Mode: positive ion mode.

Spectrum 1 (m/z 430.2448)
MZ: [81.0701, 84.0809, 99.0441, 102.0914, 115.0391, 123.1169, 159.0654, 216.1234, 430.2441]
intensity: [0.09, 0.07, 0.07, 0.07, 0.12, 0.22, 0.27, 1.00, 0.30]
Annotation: [M+H]+ of C21H35NO8, probably COC(=O)CCC(=O)OCCN1C(C)(C)CC(OC(=O)CCC(=O)OC)CC1(C)C. Likely class: Carboxylic acids and derivatives. Estimated probability 0.78. Elutes at 157 s.
Ranked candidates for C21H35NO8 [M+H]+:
  0.78 COC(=O)CCC(=O)OCCN1C(C)(C)CC(OC(=O)CCC(=O)OC)CC1(C)C
  0.22 not listed
Assigned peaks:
  430.2441 = precursor
  216.1234 = C10H18NO4+
  159.0654 = C7H11O4+ (*CCOC(=O)CCC(=O)OC)
  123.1169 = C9H15+
  115.0391 = C5H7O3+ (*C(=O)CCC(=O)OC)
  102.0914 = C5H12NO+
  99.0441 = C5H7O2+
  84.0809 = C5H10N+ tetrahydropyridinium (piperidine type)
  81.0701 = C6H9+

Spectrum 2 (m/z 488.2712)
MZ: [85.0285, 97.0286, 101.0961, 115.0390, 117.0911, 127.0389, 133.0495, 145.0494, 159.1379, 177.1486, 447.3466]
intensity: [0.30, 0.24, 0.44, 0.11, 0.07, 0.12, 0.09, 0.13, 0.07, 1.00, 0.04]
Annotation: Tentative composition C20H42NO12+. Estimated probability 0.70. Elutes at 136 s.
Assigned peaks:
  177.1486 = C9H21O3+
  159.1379 = C9H19O2+
  145.0494 = C6H9O4+
  133.0495 = C5H9O4+
  127.0389 = C6H7O3+
  117.0911 = C6H13O2+
  115.0390 = C5H7O3+
  101.0961 = C6H13O+
  97.0286 = C5H5O2+
  85.0285 = C4H5O2+

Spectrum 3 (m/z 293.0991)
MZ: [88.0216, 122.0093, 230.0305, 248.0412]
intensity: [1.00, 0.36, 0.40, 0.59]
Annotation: Tentative composition C11H21N2O3S2+. Estimated probability 0.63. Elutes at 137 s.
Assigned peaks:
  248.0412 = C9H14NO3S2+ (loss of C2H7N)
  230.0305 = C9H12NO2S2+ (loss of C2H9NO)
  122.0093 = C3H8NS2+ (loss of C8H13NO3)
  88.0216 = C3H6NS+

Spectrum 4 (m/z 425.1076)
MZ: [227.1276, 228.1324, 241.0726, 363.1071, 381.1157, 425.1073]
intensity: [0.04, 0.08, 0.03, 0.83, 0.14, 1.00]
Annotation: Ranked ion formulas (unconfirmed): C13H22N4O10P+ 0.13. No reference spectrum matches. Elutes at 151 s.

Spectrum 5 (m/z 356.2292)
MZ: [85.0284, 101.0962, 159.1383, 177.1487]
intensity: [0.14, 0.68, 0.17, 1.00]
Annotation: Ion C15H34NO8+, likely [M+NH4]+ of C15H30O8; structure open. Estimated probability 0.72. Elutes at 142 s.
Assigned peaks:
  177.1487 = C9H21O3+ (loss of C6H13NO5)
  159.1383 = C9H19O2+ (loss of C6H15NO6)
  101.0962 = C6H13O+
  85.0284 = C4H5O2+

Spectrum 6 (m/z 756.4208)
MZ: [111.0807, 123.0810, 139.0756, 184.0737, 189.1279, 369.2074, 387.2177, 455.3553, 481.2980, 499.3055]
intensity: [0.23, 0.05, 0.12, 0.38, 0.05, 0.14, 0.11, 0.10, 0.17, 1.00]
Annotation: Low-mass fragments fit 139.0756 C8H11O2+, 111.0807 C7H11O+. Formula: undetermined. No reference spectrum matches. Elutes at 192 s.

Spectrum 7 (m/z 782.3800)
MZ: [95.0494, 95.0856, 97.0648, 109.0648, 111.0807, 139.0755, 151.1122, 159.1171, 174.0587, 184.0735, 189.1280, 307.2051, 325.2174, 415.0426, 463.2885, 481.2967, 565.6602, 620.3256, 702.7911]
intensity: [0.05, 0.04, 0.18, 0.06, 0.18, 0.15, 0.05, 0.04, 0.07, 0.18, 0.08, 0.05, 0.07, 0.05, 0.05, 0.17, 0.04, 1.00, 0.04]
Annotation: Ion C39H60NO13S+, likely [M+H]+ of C39H59NO13S; structure open. Likely class: Steroids and steroid derivatives. This scan alone may not settle the call. Estimated probability 0.76. Elutes at 172 s.
Assigned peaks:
  620.3256 = C33H50NO8S+ (loss of C6H10O5)
  463.2885 = C27H43O4S+
  307.2051 = C22H27O+
  189.1280 = C13H17O+
  184.0735 = C9H12O4+•
  174.0587 = C7H12NO2S+
  159.1171 = C12H15+
  151.1122 = C10H15O+
  139.0755 = C8H11O2+
  111.0807 = C7H11O+
  109.0648 = C7H9O+
  97.0648 = C6H9O+
  95.0856 = C7H11+
  95.0494 = C6H7O+

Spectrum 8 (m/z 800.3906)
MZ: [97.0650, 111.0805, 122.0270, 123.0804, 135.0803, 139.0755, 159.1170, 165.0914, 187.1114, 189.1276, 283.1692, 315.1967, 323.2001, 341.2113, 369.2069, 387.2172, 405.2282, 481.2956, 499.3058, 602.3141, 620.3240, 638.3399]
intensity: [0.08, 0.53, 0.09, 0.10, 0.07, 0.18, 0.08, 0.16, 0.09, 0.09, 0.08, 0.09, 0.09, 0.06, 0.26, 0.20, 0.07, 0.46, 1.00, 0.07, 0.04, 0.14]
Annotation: Ion C39H62NO14S+, likely [M+H]+ of C39H61NO14S; structure open. Likely class: Steroids and steroid derivatives. Estimated probability 0.76. Elutes at 162 s.
Ranked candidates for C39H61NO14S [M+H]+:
  0.14 CC1(C)C(=O)C(OC2OC(CO)C(O)C(O)C2O)CC2C1=CCC1C2(C)C(=O)CC2(C)C(C(C)(O)C(=O)CC(SCC(N)C(=O)O)C(C)(C)O)C(O)CC12C (in silico)
  0.86 not listed
Assigned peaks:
  638.3399 = C29H52NO14+ (loss of C10H10S)
  620.3240 = C33H50NO8S+ (loss of C6H12O6)
  602.3141 = C33H48NO7S+ (loss of C6H14O7)
  499.3058 = C30H43O6+
  481.2956 = C30H41O5+
  405.2282 = C23H33O6+
  387.2172 = C23H31O5+
  369.2069 = C23H29O4+
  341.2113 = C22H29O3+
  323.2001 = C22H27O2+
  283.1692 = C19H23O2+
  189.1276 = C13H17O+
  187.1114 = C13H15O+
  165.0914 = C10H13O2+
  159.1170 = C12H15+
  139.0755 = C8H11O2+
  135.0803 = C9H11O+
  123.0804 = C8H11O+
  122.0270 = C3H8NO2S+
  111.0805 = C7H11O+
  97.0650 = C6H9O+

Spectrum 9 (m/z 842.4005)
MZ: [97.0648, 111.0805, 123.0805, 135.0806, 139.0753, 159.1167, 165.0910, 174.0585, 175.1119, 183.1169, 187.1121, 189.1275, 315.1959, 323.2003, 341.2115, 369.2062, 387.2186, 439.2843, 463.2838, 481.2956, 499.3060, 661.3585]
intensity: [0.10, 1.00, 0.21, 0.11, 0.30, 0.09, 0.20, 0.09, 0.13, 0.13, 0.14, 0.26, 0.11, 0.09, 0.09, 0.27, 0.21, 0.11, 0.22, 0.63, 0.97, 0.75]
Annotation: Tentative composition C41H64NO15S+. Estimated probability 0.69. Elutes at 184 s.
Assigned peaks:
  661.3585 = C36H53O11+ (loss of C5H11NO4S)
  499.3060 = C30H43O6+
  481.2956 = C30H41O5+
  463.2838 = C30H39O4+
  439.2843 = C28H39O4+
  387.2186 = C26H29NO2+•
  369.2062 = C23H29O4+
  341.2115 = C22H29O3+
  323.2003 = C22H27O2+
  315.1959 = C20H27O3+
  189.1275 = C13H17O+
  187.1121 = C13H15O+
  183.1169 = C14H15+
  175.1119 = C12H15O+
  174.0585 = C7H12NO2S+
  165.0910 = C10H13O2+
  159.1167 = C12H15+
  139.0753 = C8H11O2+
  135.0806 = C9H11O+
  123.0805 = C8H11O+
  111.0805 = C7H11O+
  97.0648 = C6H9O+

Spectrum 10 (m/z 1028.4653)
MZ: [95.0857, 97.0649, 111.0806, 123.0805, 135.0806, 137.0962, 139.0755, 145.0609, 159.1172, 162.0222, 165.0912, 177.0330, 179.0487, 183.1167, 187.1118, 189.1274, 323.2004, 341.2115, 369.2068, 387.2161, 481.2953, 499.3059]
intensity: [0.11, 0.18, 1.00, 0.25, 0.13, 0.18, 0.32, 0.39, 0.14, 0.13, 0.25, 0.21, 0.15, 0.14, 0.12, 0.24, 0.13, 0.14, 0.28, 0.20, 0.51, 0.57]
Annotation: Tentative composition C48H74N3O19S+. Likely class: Steroids and steroid derivatives. Estimated probability 0.73. Elutes at 181 s.
Assigned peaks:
  369.2068 = C23H29O4+
  189.1274 = C13H17O+
  187.1118 = C13H15O+
  183.1167 = C14H15+
  165.0912 = C10H13O2+
  162.0222 = C5H8NO3S+
  159.1172 = C12H15+
  145.0609 = C5H9N2O3+
  139.0755 = C8H11O2+
  137.0962 = C9H13O+
  135.0806 = C9H11O+
  123.0805 = C8H11O+
  111.0806 = C7H11O+
  97.0649 = C6H9O+
  95.0857 = C7H11+

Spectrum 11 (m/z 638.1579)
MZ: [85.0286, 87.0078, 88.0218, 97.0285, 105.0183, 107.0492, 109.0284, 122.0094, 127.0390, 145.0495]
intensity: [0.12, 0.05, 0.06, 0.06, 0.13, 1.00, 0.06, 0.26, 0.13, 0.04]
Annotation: Low-mass fragments fit 127.0390 C6H7O3+, 109.0284 C6H5O2+, 107.0492 C7H7O+, 105.0183 C3H5O4+, 97.0285 C5H5O2+, 87.0078 C3H3O3+, 85.0286 C4H5O2+. Formula: undetermined. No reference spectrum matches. Elutes at 180 s.

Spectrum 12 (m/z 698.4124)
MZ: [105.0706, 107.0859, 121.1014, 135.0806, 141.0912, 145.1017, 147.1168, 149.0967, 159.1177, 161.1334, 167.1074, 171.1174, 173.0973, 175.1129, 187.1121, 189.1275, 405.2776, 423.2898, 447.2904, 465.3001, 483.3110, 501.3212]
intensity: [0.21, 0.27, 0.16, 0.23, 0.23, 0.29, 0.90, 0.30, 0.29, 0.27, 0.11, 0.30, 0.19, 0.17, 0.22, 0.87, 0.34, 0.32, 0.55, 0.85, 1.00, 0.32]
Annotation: Composition C36H60NO12+; not identified further. Estimated probability 0.99. Elutes at 181 s.
Assigned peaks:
  501.3212 = C30H45O6+ (loss of C6H15NO6)
  189.1275 = C13H17O+
  187.1121 = C13H15O+
  171.1174 = C13H15+
  167.1074 = C10H15O2+
  161.1334 = C12H17+
  159.1177 = C12H15+
  149.0967 = C10H13O+
  147.1168 = C11H15+
  145.1017 = C11H13+
  141.0912 = C8H13O2+
  135.0806 = C9H11O+
  121.1014 = C9H13+
  107.0859 = C8H11+
  105.0706 = C8H9+

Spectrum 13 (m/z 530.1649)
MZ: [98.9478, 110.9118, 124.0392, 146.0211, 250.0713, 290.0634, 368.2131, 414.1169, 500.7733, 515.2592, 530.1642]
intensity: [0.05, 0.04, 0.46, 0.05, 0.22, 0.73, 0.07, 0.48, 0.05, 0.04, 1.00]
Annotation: Ion C24H29NNaO11+, likely [M+Na]+ of C24H29NO11; structure open. Another ion of the same compound would help confirm this. Estimated probability 0.73. Elutes at 148 s.
Assigned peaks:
  530.1642 = precursor
  414.1169 = C19H21NNaO8+ (loss of C5H8O3)
  290.0634 = C12H13NNaO6+
  250.0713 = C12H12NO5+
  146.0211 = C6H5NNaO2+
  124.0392 = C6H6NO2+

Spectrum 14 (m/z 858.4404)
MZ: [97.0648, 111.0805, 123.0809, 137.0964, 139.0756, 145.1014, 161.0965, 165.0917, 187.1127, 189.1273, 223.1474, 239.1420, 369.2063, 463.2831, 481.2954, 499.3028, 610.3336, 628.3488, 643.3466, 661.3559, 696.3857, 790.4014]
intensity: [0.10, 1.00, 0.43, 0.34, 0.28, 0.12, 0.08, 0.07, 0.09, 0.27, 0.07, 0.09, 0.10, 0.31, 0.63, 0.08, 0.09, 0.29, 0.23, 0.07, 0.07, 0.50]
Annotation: Low-mass fragments fit 145.1014 C11H13+, 139.0756 C8H11O2+, 137.0964 C9H13O+, 123.0809 C8H11O+, 111.0805 C7H11O+, 97.0648 C6H9O+. Formula: undetermined. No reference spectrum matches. Elutes at 194 s.

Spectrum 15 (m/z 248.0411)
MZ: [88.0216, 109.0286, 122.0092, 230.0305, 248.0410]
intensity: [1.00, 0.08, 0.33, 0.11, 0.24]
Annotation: Tentative composition C9H14NO3S2+. Estimated probability 0.75. Elutes at 137 s.
Ranked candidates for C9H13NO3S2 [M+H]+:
  0.06 CN(C)C(=S)SC1CC(=O)C2OCC1O2 (in silico)
  0.04 CN(C)C(=S)SCCC1=CC(=O)OC1O (in silico)
  0.90 not listed
Assigned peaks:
  248.0410 = precursor
  230.0305 = C9H12NO2S2+ (loss of H2O)
  122.0092 = C3H8NS2+ (loss of C6H6O3)
  109.0286 = C6H5O2+ (loss of C3H9NOS2)
  88.0216 = C3H6NS+ (loss of C6H8O3S)

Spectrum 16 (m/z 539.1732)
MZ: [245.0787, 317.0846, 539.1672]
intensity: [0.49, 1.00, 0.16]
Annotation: Ion C23H32NaO13+, likely [M+Na]+ of C23H32O13; structure open. This scan alone may not settle the call. Estimated probability 0.90. Elutes at 181 s.
Assigned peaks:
  317.0846 = C11H18NaO9+
  245.0787 = C12H14NaO4+

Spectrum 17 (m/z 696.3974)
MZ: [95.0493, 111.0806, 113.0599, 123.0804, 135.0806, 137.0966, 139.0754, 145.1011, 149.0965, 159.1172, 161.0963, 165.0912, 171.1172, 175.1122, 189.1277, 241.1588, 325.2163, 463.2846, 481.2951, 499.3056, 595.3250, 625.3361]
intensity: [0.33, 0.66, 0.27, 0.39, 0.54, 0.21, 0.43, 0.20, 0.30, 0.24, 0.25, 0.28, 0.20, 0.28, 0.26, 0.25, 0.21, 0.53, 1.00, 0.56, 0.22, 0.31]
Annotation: Ion C36H58NO12+, likely [M+NH4]+ of C36H54O12; structure open. Likely class: Steroids and steroid derivatives. Estimated probability 0.99. Elutes at 172 s.
Ranked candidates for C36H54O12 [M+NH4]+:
  0.12 arvenin III, CC(C)(O)C=CC(=O)C(C)(O)C1C(O)CC2(C)C3CC=C4C(CC(OC5OC(CO)C(O)C(O)C5O)C(=O)C4(C)C)C3(C)C(=O)CC12C
  0.88 not listed
Assigned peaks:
  625.3361 = C36H49O9+ (loss of H9NO3)
  499.3056 = C30H43O6+ (loss of C6H15NO6)
  325.2163 = C22H29O2+
  241.1588 = C17H21O+
  189.1277 = C13H17O+
  175.1122 = C12H15O+
  171.1172 = C13H15+
  165.0912 = C10H13O2+
  161.0963 = C11H13O+
  159.1172 = C12H15+
  149.0965 = C10H13O+
  145.1011 = C11H13+
  139.0754 = C8H11O2+
  137.0966 = C9H13O+
  135.0806 = C9H11O+
  123.0804 = C8H11O+
  113.0599 = C6H9O2+
  111.0806 = C7H11O+
  95.0493 = C6H7O+

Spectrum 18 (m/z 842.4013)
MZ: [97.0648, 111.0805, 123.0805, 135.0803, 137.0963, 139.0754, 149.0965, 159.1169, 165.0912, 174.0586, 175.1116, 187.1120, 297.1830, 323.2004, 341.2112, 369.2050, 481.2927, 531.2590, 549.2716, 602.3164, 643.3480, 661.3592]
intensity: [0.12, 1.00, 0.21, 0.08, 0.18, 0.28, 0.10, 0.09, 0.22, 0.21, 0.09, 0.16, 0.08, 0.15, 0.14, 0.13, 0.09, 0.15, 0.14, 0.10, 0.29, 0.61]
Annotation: Low-mass fragments fit 165.0912 C10H13O2+, 159.1169 C12H15+, 149.0965 C10H13O+, 139.0754 C8H11O2+, 137.0963 C9H13O+, 135.0803 C9H11O+, 123.0805 C8H11O+, 111.0805 C7H11O+, 97.0648 C6H9O+. Formula: undetermined. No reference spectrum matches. Elutes at 159 s.

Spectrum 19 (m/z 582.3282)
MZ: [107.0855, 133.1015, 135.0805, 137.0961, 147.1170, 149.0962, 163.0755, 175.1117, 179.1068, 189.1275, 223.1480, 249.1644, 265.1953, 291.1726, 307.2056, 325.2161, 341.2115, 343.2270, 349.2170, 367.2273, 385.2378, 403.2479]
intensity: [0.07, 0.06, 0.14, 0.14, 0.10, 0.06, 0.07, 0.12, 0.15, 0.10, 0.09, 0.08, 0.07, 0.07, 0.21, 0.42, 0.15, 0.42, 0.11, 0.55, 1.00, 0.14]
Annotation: [M+NH4]+ of C30H44O10; a weak lead is CC(=O)C1C(O)CC2(C)C3CC=C4C(CC(OC5OC(CO)C(O)C(O)C5O)C(=O)C4(C)C)C3(C)C(=O)CC12C or something close to it. Likely class: Steroids and steroid derivatives. Estimated probability 0.51. Elutes at 180 s.
Ranked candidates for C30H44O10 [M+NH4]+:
  0.39 CC(=O)C1C(O)CC2(C)C3CC=C4C(CC(OC5OC(CO)C(O)C(O)C5O)C(=O)C4(C)C)C3(C)C(=O)CC12C
  0.61 not listed
Assigned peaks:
  403.2479 = C24H35O5+ (loss of C6H13NO5)
  385.2378 = C24H33O4+ (loss of C6H15NO6)
  343.2270 = C22H31O3+
  341.2115 = C22H29O3+
  325.2161 = C22H29O2+
  307.2056 = C22H27O+
  265.1953 = C20H25+
  249.1644 = C19H21+
  223.1480 = C17H19+
  189.1275 = C13H17O+
  179.1068 = C11H15O2+
  175.1117 = C12H15O+
  163.0755 = C10H11O2+
  149.0962 = C10H13O+
  147.1170 = C11H15+
  137.0961 = C9H13O+
  135.0805 = C9H11O+
  133.1015 = C10H13+
  107.0855 = C8H11+

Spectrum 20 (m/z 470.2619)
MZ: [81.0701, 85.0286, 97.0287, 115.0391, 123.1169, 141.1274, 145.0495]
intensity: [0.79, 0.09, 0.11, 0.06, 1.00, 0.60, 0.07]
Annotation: Tentative composition C20H40NO11+. Estimated probability 0.73. Elutes at 176 s.
Assigned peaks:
  145.0495 = C6H9O4+
  141.1274 = C9H17O+
  123.1169 = C9H15+
  115.0391 = C5H7O3+
  97.0287 = C5H5O2+
  85.0286 = C4H5O2+
  81.0701 = C6H9+

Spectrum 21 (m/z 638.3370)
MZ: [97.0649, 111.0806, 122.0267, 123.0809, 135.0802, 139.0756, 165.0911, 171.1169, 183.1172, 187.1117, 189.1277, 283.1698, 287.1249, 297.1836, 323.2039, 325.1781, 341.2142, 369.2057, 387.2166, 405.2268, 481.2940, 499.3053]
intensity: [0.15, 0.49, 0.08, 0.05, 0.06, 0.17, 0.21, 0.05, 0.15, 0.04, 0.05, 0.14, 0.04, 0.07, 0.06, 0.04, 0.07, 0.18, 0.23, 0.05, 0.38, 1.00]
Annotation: Tentative composition C33H52NO9S+. Estimated probability 0.76. Elutes at 184 s.
Assigned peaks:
  499.3053 = C30H43O6+ (loss of C3H9NO3S)
  481.2940 = C30H41O5+ (loss of C3H11NO4S)
  405.2268 = C23H33O6+
  387.2166 = C23H31O5+
  369.2057 = C23H29O4+
  341.2142 = C19H33O3S+
  323.2039 = C19H31O2S+
  283.1698 = C19H23O2+
  189.1277 = C13H17O+
  187.1117 = C13H15O+
  183.1172 = C14H15+
  171.1169 = C13H15+
  165.0911 = C10H13O2+
  139.0756 = C8H11O2+
  135.0802 = C9H11O+
  123.0809 = C8H11O+
  122.0267 = C3H8NO2S+
  111.0806 = C7H11O+
  97.0649 = C6H9O+

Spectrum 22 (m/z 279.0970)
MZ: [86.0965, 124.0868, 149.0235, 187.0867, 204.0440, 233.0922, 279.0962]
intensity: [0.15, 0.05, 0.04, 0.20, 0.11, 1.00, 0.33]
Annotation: Neutral losses: CH2O2 to 233.0922. Low-mass fragments fit 86.0965 C5H12N+. Formula: undetermined. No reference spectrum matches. Elutes at 139 s.

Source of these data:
Sample origin: Cucumis melo and Bacillus subtilis
Mass spectrometer: Q Exactive
Preparation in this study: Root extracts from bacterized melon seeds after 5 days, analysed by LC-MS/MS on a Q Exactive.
Strain: FZB42
Material: seed root
Setting: root position: extremo
Time: 5 days
Project: Bacterized roots 3
Tags: bacterial interactions
MassIVE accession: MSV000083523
